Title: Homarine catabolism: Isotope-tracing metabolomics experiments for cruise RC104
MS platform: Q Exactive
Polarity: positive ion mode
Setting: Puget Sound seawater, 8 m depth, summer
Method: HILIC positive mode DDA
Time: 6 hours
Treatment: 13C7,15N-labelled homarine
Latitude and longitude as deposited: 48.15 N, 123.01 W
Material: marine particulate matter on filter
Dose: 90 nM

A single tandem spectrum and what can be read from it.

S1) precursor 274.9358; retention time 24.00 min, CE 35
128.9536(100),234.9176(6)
Likely inorganic or metal-containing ion. Estimated probability 0.65. The spectrum may be mixed.
